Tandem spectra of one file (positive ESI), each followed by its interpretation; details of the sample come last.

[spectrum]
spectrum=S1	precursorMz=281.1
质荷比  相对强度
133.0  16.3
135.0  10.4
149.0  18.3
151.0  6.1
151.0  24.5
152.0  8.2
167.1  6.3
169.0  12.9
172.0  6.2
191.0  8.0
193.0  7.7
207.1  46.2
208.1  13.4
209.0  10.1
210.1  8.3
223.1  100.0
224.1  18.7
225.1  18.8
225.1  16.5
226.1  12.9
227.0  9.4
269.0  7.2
Reads as siloxane background ion. This scan alone may not settle the call. It comes off at 7.2 min.

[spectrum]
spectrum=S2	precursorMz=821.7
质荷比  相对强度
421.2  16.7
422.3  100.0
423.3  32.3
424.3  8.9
Tentative composition C48H98N2NaO2S2+. It comes off at 6.4 min.

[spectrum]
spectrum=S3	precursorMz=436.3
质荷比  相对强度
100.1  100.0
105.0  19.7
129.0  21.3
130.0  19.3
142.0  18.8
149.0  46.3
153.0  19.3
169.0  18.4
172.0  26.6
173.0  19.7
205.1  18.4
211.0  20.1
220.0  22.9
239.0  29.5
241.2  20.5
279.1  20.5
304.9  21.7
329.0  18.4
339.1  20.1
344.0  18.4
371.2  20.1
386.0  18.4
Peaks explained: 149.0 C8H5O3+, 100.1 C5H10NO+. Tentative composition C26H46NO4+. It comes off at 9.0 min.

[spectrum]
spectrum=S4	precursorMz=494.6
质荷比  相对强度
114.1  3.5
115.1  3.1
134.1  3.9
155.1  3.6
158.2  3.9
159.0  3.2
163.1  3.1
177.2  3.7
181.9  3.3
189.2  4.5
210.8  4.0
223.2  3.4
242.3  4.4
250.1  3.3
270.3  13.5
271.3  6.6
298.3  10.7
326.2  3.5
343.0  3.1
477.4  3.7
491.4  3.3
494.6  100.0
Assigned ions: 270.3 C18H40N+, 242.3 C16H36N+. Tentative composition C34H72N+. It comes off at 8.8 min.

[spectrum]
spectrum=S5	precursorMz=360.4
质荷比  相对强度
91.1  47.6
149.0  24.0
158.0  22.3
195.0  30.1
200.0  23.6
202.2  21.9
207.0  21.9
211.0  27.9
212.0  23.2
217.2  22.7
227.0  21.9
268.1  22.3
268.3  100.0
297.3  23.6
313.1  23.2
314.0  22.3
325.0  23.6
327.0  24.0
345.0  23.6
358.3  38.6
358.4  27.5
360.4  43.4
Tentative composition C25H46N+. It comes off at 6.9 min.

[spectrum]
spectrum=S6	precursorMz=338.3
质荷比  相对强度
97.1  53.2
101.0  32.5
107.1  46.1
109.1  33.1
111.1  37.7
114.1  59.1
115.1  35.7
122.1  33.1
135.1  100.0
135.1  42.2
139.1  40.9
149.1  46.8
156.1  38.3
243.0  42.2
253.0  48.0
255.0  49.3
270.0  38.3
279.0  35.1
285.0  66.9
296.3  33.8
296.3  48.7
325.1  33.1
Assigned ions: 135.1 C10H15+, 114.1 C6H12NO+. Tentative composition C22H44NO+. It comes off at 8.4 min.

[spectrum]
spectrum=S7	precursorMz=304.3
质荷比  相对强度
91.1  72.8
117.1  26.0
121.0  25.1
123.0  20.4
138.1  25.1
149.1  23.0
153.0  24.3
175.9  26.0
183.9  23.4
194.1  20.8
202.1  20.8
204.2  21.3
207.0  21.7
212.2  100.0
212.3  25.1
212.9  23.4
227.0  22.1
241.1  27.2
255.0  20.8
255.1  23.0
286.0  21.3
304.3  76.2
Fragments: 212.2 C14H30N+, 91.1 C7H7+. Tentatively Benzododecinium, CCCCCCCCCCCC[N+](C)(C)Cc1ccccc1 or a related isomer (C21H38N, [M]+). It comes off at 6.2 min.

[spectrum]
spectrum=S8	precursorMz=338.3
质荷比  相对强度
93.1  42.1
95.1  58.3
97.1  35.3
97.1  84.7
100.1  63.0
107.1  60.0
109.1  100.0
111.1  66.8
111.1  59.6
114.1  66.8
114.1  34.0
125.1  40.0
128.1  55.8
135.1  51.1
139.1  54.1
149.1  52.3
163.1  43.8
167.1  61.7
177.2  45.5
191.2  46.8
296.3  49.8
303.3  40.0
Main product ions: 109.1 C8H13+, 97.1 C7H13+. A weak lead: FA 22:1 amide, C22H43NO, [M+H]+. It comes off at 9.4 min.

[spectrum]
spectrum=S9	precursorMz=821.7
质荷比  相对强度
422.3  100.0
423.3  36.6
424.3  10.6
Tentative composition C48H98N2NaO2S2+. It comes off at 8.2 min.

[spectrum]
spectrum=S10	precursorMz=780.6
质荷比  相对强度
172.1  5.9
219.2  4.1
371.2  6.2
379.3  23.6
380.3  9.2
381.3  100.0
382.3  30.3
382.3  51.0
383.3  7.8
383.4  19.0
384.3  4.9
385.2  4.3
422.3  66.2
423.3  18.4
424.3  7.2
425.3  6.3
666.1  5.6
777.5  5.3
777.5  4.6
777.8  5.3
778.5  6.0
Fragment formulas: 425.3 C29H45O2+, 384.3 C23H46NO3+, 383.3 C22H39O5+, 382.3 C27H44N+, 219.2 C15H23O+. Tentative composition C46H86NO8+. It comes off at 7.1 min.

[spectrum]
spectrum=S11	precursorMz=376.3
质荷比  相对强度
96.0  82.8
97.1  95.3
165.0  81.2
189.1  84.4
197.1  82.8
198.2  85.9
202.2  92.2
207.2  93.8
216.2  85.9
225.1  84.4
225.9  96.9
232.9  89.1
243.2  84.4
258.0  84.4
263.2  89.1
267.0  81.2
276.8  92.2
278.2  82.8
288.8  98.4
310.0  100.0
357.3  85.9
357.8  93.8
Tentative composition C22H43KNO+. This ion alone may not settle the call. It comes off at 9.4 min.

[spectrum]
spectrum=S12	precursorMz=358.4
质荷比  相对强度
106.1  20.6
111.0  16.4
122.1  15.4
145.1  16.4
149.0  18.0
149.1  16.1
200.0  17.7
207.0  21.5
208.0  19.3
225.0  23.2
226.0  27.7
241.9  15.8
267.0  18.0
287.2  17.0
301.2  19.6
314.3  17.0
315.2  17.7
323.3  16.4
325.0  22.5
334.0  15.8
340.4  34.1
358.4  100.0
Tentative composition C22H48NO2+. It comes off at 6.6 min.

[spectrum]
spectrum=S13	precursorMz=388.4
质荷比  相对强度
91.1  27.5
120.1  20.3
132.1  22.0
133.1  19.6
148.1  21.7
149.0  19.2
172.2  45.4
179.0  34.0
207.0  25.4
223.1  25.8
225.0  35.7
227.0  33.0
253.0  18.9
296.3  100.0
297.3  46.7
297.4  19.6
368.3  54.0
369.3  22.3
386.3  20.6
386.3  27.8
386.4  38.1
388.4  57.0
Assigned ions: 296.3 C20H42N+, 133.1 C10H13+. Tentatively N-Benzyldimethylstearyl ammonium, CCCCCCCCCCCCCCCCCC[N+](C)(C)Cc1ccccc1 or a related isomer (C27H50N, [M]+). It comes off at 7.2 min.

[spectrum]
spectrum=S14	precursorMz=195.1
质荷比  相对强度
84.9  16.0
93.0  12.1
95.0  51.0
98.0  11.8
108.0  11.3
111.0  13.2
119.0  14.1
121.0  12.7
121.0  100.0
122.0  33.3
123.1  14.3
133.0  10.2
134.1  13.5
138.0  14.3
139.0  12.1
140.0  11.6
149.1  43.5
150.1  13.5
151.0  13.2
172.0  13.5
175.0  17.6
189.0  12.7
Fragments: 149.1 C9H9O2+, 121.0 C7H5O2+, 95.0 C6H7O+, 93.0 C6H5O+. Ion C11H15O3+, likely [M+H]+ of C11H14O3; structure open. It comes off at 6.2 min.

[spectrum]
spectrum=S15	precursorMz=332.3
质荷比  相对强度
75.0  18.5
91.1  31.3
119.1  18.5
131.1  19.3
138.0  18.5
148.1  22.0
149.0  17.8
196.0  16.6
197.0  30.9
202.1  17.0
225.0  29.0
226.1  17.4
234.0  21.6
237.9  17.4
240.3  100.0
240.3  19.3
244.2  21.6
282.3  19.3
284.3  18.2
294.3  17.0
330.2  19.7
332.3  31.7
Peaks explained: 240.3 C16H34N+, 131.1 C10H11+, 91.1 C7H7+. Tentatively Benzyl-dimethyl-tetradecylammonium, CCCCCCCCCCCCCC[N+](C)(C)Cc1ccccc1 or a related isomer (C23H42N, [M]+). It comes off at 6.5 min.

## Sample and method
MS platform: maXis
This injection: run type: blank
Study: ICBG Stuffs Upload
